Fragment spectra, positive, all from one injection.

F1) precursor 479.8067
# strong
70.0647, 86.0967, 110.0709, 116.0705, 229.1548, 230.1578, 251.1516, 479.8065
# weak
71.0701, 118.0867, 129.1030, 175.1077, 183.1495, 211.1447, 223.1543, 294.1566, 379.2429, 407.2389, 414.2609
Small ions: 116.0705 C5H10NO2+, 110.0709 C5H8N3+, 86.0967 C5H12N+, 70.0647 C4H8N+. Commonly read as 110.0709 (histidine immonium), 86.0967 (leucine or isoleucine immonium), 70.0647 (proline immonium), though other structures fit. Retention 6.8 min.

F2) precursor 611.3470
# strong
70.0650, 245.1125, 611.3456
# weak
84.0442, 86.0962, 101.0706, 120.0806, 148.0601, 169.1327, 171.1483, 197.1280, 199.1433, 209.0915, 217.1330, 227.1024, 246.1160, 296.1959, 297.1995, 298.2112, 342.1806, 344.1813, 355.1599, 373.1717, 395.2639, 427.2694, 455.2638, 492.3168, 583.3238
Small ions: 86.0962 C5H12N+, 70.0650 C4H8N+. Commonly read as 70.0650 (proline immonium), though other structures fit. Retention 6.8 min.

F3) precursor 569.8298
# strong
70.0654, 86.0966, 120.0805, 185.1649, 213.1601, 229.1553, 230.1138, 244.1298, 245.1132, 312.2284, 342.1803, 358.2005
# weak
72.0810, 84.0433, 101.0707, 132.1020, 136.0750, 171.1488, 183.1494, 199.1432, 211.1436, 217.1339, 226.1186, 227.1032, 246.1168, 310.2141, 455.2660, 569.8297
Small ions: 171.1488 C9H19N2O+, 132.1020 C6H14NO2+, 120.0805 C8H10N+, 101.0707 C4H9N2O+, 86.0966 C5H12N+, 72.0810 C4H10N+, 70.0654 C4H8N+. Commonly read as 120.0805 (phenylalanine immonium), 86.0966 (leucine or isoleucine immonium), 70.0654 (proline immonium), though other structures fit. Retention 6.9 min.

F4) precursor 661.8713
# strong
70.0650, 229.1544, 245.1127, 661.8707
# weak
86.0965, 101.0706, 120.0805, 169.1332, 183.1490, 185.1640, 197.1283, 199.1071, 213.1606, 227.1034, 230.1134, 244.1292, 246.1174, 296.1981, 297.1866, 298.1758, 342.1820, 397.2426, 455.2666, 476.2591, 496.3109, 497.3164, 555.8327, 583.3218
Small ions: 169.1332 C9H17N2O+, 86.0965 C5H12N+, 70.0650 C4H8N+. Commonly read as 70.0650 (proline immonium), though other structures fit. Retention 6.9 min.

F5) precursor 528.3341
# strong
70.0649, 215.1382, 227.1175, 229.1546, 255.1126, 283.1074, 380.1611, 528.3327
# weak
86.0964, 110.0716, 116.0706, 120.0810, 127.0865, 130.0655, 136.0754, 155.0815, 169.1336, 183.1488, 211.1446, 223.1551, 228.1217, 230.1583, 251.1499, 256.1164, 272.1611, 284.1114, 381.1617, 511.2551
Small ions: 155.0815 C7H11N2O2+, 136.0754 C8H10NO+, 130.0655 C9H8N+, 127.0865 C6H11N2O+, 116.0706 C5H10NO2+, 86.0964 C5H12N+, 70.0649 C4H8N+. Commonly read as 70.0649 (proline immonium), though other structures fit. Retention 6.9 min.

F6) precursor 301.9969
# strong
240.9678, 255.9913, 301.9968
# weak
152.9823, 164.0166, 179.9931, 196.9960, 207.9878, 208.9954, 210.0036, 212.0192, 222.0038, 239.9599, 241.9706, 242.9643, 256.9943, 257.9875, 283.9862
Likely metal adduct ion. Estimated probability 0.57. Retention 6.9 min.

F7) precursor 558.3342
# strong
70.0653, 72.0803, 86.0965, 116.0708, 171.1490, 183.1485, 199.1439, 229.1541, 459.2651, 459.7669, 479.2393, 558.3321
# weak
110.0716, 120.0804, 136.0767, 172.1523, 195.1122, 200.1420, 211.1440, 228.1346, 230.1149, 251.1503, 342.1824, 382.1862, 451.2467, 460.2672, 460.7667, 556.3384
Small ions: 171.1490 C9H19N2O+, 120.0804 C8H10N+, 116.0708 C5H10NO2+, 86.0965 C5H12N+, 72.0803 C4H10N+, 70.0653 C4H8N+. Commonly read as 86.0965 (leucine or isoleucine immonium), 70.0653 (proline immonium), though other structures fit. Retention 6.9 min.

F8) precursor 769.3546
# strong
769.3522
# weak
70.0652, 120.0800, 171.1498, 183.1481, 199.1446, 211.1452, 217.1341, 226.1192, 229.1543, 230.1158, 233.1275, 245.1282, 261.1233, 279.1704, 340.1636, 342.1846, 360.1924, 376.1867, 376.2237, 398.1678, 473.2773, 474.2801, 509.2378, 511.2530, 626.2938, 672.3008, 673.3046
C39H50N6NaO9+; most likely C39H50N6O9 as [M+Na]+. No structure assigned. This ion alone may not settle the call. Estimated probability 0.84. Retention 7.0 min.
Peaks: m/z 70.0652 C4H8N+; m/z 120.0800 C8H10N+; m/z 171.1498 C9H19N2O+; m/z 199.1446 C10H19N2O2+; m/z 217.1341 C13H17N2O+; m/z 229.1543 C11H21N2O3+; m/z 230.1158 C12H17NNaO2+; m/z 233.1275 C13H17N2O2+; m/z 245.1282 C14H17N2O2+; m/z 261.1233 C14H17N2O3+; m/z 279.1704 C15H23N2O3+; m/z 340.1636 C17H23N3NaO3+; m/z 342.1846 C24H24NO+; m/z 626.2938 C33H41N5NaO6+; m/z 769.3522 C39H50N6NaO9+ (precursor)

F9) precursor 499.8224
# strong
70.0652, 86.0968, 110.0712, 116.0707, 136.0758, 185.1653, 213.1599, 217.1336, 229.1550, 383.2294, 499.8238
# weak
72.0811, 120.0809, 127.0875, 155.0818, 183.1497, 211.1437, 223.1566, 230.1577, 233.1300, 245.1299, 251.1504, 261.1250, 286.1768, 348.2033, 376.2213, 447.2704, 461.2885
Small ions: 155.0818 C7H11N2O2+, 136.0758 C8H10NO+, 120.0809 C8H10N+, 116.0707 C5H10NO2+, 110.0712 C5H8N3+, 86.0968 C5H12N+, 72.0811 C4H10N+, 70.0652 C4H8N+. Commonly read as 136.0758 (tyrosine immonium), 110.0712 (histidine immonium), 86.0968 (leucine or isoleucine immonium), though other structures fit. Retention 7.0 min.

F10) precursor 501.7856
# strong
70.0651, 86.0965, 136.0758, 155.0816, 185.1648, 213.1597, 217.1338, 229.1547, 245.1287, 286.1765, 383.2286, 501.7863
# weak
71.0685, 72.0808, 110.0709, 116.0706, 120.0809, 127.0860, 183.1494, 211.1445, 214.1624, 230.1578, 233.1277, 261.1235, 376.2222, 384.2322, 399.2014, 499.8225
Small ions: 155.0816 C7H11N2O2+, 136.0758 C8H10NO+, 120.0809 C8H10N+, 116.0706 C5H10NO2+, 110.0709 C5H8N3+, 86.0965 C5H12N+, 72.0808 C4H10N+, 70.0651 C4H8N+. Commonly read as 136.0758 (tyrosine immonium), 86.0965 (leucine or isoleucine immonium), 70.0651 (proline immonium), though other structures fit. Retention 7.0 min.

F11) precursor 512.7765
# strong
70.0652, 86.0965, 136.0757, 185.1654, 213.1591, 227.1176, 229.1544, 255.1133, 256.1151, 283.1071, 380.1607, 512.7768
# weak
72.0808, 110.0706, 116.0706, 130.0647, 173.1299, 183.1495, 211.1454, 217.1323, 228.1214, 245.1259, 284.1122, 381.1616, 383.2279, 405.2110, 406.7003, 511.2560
Small ions: 136.0757 C8H10NO+, 130.0647 C9H8N+, 116.0706 C5H10NO2+, 110.0706 C5H8N3+, 86.0965 C5H12N+, 72.0808 C4H10N+, 70.0652 C4H8N+. Commonly read as 136.0757 (tyrosine immonium), 86.0965 (leucine or isoleucine immonium), 70.0652 (proline immonium), though other structures fit. Retention 7.0 min.

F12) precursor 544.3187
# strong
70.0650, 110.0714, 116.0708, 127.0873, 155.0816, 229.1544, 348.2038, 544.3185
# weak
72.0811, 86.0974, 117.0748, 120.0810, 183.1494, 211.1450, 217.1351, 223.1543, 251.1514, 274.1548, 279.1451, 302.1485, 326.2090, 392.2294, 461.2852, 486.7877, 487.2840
Small ions: 155.0816 C7H11N2O2+, 120.0810 C8H10N+, 116.0708 C5H10NO2+, 110.0714 C5H8N3+, 70.0650 C4H8N+. Commonly read as 110.0714 (histidine immonium), 70.0650 (proline immonium), though other structures fit. Retention 7.0 min.

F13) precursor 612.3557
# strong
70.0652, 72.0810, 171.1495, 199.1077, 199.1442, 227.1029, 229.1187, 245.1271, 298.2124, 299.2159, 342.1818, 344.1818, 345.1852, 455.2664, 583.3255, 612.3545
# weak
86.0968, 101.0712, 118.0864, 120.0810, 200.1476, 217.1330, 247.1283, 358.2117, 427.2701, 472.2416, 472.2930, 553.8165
Small ions: 171.1495 C9H19N2O+, 120.0810 C8H10N+, 118.0864 C5H12NO2+, 101.0712 C4H9N2O+, 86.0968 C5H12N+, 72.0810 C4H10N+, 70.0652 C4H8N+. Commonly read as 70.0652 (proline immonium), though other structures fit. Retention 7.0 min.

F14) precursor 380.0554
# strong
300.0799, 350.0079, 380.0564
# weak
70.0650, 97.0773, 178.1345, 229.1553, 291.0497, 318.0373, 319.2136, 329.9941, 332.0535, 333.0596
Neutral losses: CH4S to 332.0535. Small ions: 70.0650 C4H8N+. Commonly read as 70.0650 (proline immonium), though other structures fit. Retention 7.1 min.

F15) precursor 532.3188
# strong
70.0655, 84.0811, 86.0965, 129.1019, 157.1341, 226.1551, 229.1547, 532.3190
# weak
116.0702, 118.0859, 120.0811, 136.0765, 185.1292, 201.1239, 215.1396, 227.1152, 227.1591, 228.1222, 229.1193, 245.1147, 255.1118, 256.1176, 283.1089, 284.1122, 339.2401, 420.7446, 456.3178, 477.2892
Small ions: 157.1341 C8H17N2O+, 129.1019 C6H13N2O+, 120.0811 C8H10N+, 118.0859 C5H12NO2+, 116.0702 C5H10NO2+, 86.0965 C5H12N+, 84.0811 C5H10N+, 70.0655 C4H8N+. Commonly read as 86.0965 (leucine or isoleucine immonium), 84.0811 (lysine or pipecolate immonium), 70.0655 (proline immonium), though other structures fit. Retention 7.1 min.

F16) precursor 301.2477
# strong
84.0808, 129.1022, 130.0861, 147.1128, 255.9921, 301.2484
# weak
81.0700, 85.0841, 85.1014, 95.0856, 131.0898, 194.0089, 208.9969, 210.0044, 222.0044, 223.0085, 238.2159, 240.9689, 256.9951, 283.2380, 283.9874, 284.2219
Tentatively Lys-C10:0, CCCCCCCCCC(=O)NC(CCCCN)C(=O)O (C16H32N2O3, [M+H]+). Estimated probability 0.55. Retention 7.1 min.
Candidates for C16H32N2O3 [M+H]+, with the chance of each: Lys-C10:0, CCCCCCCCCC(=O)NC(CCCCN)C(=O)O 0.55; something else 0.45
Peaks: m/z 84.0808 C5H10N+; m/z 95.0856 C7H11+; m/z 129.1022 C6H13N2O+; m/z 130.0861 C6H12NO2+; m/z 147.1128 C6H15N2O2+; m/z 283.2380 C16H31N2O2+; m/z 301.2484 C16H33N2O3+ (precursor)

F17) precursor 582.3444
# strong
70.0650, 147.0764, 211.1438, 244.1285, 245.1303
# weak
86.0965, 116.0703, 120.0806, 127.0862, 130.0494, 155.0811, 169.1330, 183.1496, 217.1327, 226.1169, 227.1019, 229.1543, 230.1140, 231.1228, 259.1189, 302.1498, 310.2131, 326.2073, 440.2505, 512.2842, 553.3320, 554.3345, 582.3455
Small ions: 155.0811 C7H11N2O2+, 147.0764 C5H11N2O3+, 116.0703 C5H10NO2+, 86.0965 C5H12N+, 70.0650 C4H8N+. Commonly read as 70.0650 (proline immonium), though other structures fit. Retention 7.2 min.

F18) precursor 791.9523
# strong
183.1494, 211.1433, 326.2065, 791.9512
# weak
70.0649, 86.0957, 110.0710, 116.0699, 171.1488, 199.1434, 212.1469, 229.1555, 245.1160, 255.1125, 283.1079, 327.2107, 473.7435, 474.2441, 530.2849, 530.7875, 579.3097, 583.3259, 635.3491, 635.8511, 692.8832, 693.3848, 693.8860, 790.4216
Small ions: 116.0699 C5H10NO2+, 110.0710 C5H8N3+, 70.0649 C4H8N+. Commonly read as 110.0710 (histidine immonium), 70.0649 (proline immonium), though other structures fit. Retention 7.2 min.

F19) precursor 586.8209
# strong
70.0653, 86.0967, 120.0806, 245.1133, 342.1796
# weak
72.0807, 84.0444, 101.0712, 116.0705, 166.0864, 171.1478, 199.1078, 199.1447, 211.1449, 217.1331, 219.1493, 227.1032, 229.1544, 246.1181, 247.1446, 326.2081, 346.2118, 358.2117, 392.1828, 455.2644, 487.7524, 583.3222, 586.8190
Small ions: 166.0864 C9H12NO2+, 120.0806 C8H10N+, 116.0705 C5H10NO2+, 101.0712 C4H9N2O+, 86.0967 C5H12N+, 84.0444 C4H6NO+, 72.0807 C4H10N+, 70.0653 C4H8N+. Commonly read as 120.0806 (phenylalanine immonium), 86.0967 (leucine or isoleucine immonium), 70.0653 (proline immonium), though other structures fit. Retention 7.2 min.

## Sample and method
Sample origin: Burkholderia
Instrument: impact
Run details: extract: solid-phase extraction; medium: LB; time: 48 h; strain: Burkholderia cenocepacia J2315
Project: Burkholderia trimethoprim LB
